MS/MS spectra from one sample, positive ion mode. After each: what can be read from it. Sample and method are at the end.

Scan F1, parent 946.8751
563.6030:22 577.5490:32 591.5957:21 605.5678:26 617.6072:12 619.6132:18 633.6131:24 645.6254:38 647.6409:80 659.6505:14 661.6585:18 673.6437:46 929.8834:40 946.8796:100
Ion formula probably C60H116NO6+. RT 71.9 min.
Fragment ions: 577.5490: C38H73O3+ | 633.6131: C42H81O3+ | 673.6437: C45H85O3+ | 946.8796: C60H116NO6+ (precursor)

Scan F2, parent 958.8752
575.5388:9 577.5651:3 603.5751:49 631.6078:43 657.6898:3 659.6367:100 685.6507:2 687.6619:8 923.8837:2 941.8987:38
Ion formula probably C61H116NO6+. RT 71.1 min.
Fragment ions: 575.5388: C38H71O3+ | 603.5751: C40H75O3+ | 631.6078: C42H79O3+ | 659.6367: C44H83O3+ | 687.6619: C46H87O3+

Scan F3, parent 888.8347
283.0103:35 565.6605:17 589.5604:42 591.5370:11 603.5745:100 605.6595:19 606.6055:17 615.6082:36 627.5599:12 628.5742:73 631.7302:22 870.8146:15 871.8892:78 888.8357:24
Ion formula probably C57H110NO5+. RT 71.9 min.
Chance of each structure for C57H109NO5 [M+H]+: CCCCC=CCC=CCCCCCCCC(=O)OCCCCCCCCCCCC(=O)NC(CO)C(O)CCCCCCCCCCCCCCCCCCCCCCCCC 0.05 | CCCCC=CCC=CCCCCCCCC(=O)OCCCCCCCCCCCCCCC(=O)NC(CO)C(O)CCCCCCCCCCCCCCCCCCCCCC 0.04 | CCCCC=CCC=CCCCCCCCC(=O)OCCCCCCCCCCCCCCCC(=O)NC(CO)C(O)CCCCCCCCCCCCCCCCCCCCC 0.04 | CCCCC=CCC=CCCCCCCCC(=O)OCCCCCCCCCCCCCC(=O)NC(CO)C(O)CCCCCCCCCCCCCCCCCCCCCCC 0.04 | CCCCC=CCC=CCCCCCCCC(=O)OCCCCCCCCCCCCCCCCC(=O)NC(CO)C(O)CCCCCCCCCCCCCCCCCCCC 0.04 | not listed 0.79
Fragment ions: 589.5604: C39H73O3+ | 591.5370: C38H71O4+ | 603.5745: C40H75O3+ | 605.6595: C42H85O+ | 615.6082: C42H79O2+ | 888.8357: C57H110NO5+ (precursor)

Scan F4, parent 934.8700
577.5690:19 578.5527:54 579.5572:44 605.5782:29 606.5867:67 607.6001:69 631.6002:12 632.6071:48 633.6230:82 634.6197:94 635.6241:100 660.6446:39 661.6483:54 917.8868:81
Ion formula probably C59H114NO6+. The selected precursor is its M+2 isotope peak. RT 71.3 min.

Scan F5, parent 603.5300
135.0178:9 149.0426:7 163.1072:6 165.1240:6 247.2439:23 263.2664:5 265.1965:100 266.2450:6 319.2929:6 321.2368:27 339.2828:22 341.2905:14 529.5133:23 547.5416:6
Ion formula probably C39H71O4+. RT 71.5 min.
Fragment ions: 247.2439: C18H31+ | 265.1965: C20H25+ | 547.5416: C37H71O2+ loss of C2O2

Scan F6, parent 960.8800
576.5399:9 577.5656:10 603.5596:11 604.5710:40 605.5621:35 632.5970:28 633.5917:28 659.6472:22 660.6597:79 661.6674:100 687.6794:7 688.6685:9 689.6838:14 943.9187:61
Ion formula probably C61H116NO6+. The selected precursor is its M+2 isotope peak. RT 71.2 min.

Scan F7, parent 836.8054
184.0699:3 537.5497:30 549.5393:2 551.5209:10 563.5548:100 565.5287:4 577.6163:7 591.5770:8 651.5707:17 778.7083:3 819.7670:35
Ion formula probably C53H106NO5+. This scan alone may not settle the call. Some main peaks are unassigned, so the spectrum may be mixed. RT 71.0 min.

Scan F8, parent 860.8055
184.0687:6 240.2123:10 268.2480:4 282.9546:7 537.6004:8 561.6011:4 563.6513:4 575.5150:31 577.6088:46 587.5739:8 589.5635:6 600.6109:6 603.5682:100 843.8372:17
Ion formula probably C55H106NO5+. Another ion of the same compound would help confirm this. RT 70.8 min.
Fragment ions: 537.6004: C37H77O+ | 563.6513: C40H83+ | 587.5739: C40H75O2+ | 600.6109: C41H78NO+ | 603.5682: C40H75O3+

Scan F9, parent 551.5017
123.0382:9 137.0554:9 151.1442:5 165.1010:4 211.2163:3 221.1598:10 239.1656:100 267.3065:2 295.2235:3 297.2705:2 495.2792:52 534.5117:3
The ion is C35H67O4+. Class: Glycerolipids. This scan alone may not settle the call. RT 71.2 min.
Fragment ions: 239.1656: C14H23O3+

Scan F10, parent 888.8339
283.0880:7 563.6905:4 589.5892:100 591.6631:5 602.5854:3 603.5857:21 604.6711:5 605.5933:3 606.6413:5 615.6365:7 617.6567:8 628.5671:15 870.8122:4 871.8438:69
Ion formula probably C57H110NO5+. RT 70.8 min.
Fragment ions: 589.5892: C40H77O2+ | 604.6711: C42H86N+ | 615.6365: C43H83O+ | 617.6567: C43H85O+

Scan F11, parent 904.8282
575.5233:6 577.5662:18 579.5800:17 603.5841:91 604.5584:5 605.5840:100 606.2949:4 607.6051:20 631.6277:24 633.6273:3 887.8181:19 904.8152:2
The ion is C57H110NO6+. Class: Glycerolipids. This scan alone may not settle the call. RT 70.9 min.
Fragment ions: 575.5233: C34H71O6+ | 604.5584: C39H74NO3+ | 605.5840: C40H77O3+ | 607.6051: C40H79O3+

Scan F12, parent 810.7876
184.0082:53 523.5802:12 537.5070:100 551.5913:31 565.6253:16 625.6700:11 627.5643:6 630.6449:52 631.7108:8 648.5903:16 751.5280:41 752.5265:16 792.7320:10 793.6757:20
Ion formula probably C51H104NO5+. This scan alone may not settle the call. RT 71.7 min.

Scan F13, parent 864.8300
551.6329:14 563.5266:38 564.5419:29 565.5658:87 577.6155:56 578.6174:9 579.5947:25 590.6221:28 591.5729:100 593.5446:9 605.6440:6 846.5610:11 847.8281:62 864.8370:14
Ion formula probably C55H110NO5+. RT 70.9 min.
Fragment ions: 590.6221: C40H80NO+ | 591.5729: C39H75O3+ | 593.5446: C38H73O4+ | 864.8370: C55H110NO5+ (precursor)

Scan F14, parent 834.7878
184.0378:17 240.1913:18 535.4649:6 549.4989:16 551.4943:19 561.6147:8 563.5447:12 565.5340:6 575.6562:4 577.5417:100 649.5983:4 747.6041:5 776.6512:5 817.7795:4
Ion formula probably C53H104NO5+. This scan alone may not settle the call. RT 70.9 min.
Fragment ions: 535.4649: C34H63O4+ | 563.5447: C37H71O3+

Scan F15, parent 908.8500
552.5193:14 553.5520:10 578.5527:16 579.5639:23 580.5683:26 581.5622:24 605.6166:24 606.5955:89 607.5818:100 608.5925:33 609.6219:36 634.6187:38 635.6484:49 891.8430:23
Ion formula probably C57H112NO6+. The selected precursor is its M+2 isotope peak. RT 71.6 min.

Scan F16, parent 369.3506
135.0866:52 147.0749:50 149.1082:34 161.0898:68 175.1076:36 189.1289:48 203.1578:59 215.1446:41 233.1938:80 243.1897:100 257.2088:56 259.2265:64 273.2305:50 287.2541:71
The ion is C27H45+. This scan alone may not settle the call. Some main peaks are unassigned, so the spectrum may be mixed. RT 70.7 min.

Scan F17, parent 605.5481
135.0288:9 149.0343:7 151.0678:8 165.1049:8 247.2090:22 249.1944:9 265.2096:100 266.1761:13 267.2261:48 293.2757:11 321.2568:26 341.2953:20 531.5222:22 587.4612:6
Ion formula probably C39H73O4+. This scan alone may not settle the call. RT 71.0 min.

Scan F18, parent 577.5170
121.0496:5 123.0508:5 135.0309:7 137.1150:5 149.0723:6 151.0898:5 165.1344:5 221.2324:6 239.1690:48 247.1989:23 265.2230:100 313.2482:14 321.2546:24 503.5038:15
Ion formula probably C37H69O4+. This scan alone may not settle the call. Some main peaks are unassigned, so the spectrum may be mixed. RT 70.8 min.

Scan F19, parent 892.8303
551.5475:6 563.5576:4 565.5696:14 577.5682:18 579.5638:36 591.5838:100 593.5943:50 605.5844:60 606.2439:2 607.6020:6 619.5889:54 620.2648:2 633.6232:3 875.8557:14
Ion formula probably C56H110NO6+. This scan alone may not settle the call. RT 71.1 min.

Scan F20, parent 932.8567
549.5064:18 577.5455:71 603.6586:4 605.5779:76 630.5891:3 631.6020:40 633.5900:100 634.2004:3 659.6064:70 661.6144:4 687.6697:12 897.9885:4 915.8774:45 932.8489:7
The ion is C59H114NO6+. Class: Glycerolipids. RT 71.1 min.
Fragment ions: 631.6020: C42H79O3+ | 687.6697: C46H87O3+

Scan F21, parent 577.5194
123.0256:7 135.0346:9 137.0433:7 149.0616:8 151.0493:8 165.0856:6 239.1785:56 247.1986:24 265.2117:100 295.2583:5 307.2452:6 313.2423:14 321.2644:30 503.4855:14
Ion formula probably C37H69O4+. This scan alone may not settle the call. RT 71.9 min.

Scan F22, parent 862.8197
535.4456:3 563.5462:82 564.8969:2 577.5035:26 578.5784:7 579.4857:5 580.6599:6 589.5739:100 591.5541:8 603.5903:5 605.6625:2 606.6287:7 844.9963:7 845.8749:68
Ion formula probably C55H108NO5+. RT 70.8 min.

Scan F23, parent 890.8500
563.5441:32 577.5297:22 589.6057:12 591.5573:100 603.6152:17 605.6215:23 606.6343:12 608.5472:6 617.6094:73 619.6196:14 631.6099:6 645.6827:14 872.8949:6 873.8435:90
Ion formula probably C57H112NO5+. This scan alone may not settle the call. RT 72.0 min.
Fragment ions: 563.5441: C37H71O3+ | 605.6215: C41H81O2+ | 645.6827: C45H89O+

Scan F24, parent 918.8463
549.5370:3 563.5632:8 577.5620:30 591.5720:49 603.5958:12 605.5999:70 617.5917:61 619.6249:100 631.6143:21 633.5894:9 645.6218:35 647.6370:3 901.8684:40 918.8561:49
Ion formula probably C58H112NO6+. This scan alone may not settle the call. RT 70.7 min.
Fragment ions: 591.5720: C39H75O3+ | 617.5917: C41H77O3+ | 645.6218: C43H81O3+ | 918.8561: C58H112NO6+ (precursor)

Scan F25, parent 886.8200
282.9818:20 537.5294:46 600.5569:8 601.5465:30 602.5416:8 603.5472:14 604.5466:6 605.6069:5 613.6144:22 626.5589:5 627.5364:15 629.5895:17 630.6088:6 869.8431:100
Ion formula probably C57H108NO5+. This scan alone may not settle the call. RT 70.8 min.

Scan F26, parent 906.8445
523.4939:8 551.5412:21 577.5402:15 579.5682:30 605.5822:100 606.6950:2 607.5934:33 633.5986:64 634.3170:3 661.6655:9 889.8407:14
Ion formula probably C57H112NO6+. RT 71.6 min.
Fragment ions: 551.5412: C36H71O3+ | 579.5682: C38H75O3+ | 605.5822: C40H77O3+

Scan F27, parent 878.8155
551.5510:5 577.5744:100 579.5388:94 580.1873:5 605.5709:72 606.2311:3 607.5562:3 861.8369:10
Ion formula probably C55H108NO6+. RT 70.7 min.
Fragment ions: 579.5388: C37H71O4+

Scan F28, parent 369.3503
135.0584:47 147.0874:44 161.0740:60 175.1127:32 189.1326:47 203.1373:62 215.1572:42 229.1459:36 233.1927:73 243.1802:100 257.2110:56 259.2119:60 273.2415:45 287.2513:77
The ion is C27H45+. This scan alone may not settle the call. Some main peaks are unassigned, so the spectrum may be mixed. RT 72.0 min.

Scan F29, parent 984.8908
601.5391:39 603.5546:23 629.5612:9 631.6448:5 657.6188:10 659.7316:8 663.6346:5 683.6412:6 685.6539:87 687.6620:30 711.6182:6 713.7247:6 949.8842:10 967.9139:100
Ion formula probably C63H118NO6+. RT 71.4 min.
Fragment ions: 601.5391: C36H73O6+ | 603.5546: C36H75O6+ | 631.6448: C43H83O2+ | 657.6188: C44H81O3+ | 663.6346: C43H83O4+ | 685.6539: C46H85O3+ | 687.6620: C46H87O3+

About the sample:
Sample origin: Homo sapiens
Acquired on: LTQ Orbitrap Velos
Preparation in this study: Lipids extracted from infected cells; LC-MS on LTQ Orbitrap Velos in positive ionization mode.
Material: cells
Strain: 2B4
Time: 60 h post-infection
Treatment: mock infection
Dose: MOI 5
Method: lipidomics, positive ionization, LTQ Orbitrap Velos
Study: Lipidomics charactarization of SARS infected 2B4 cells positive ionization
Tags: proteomics
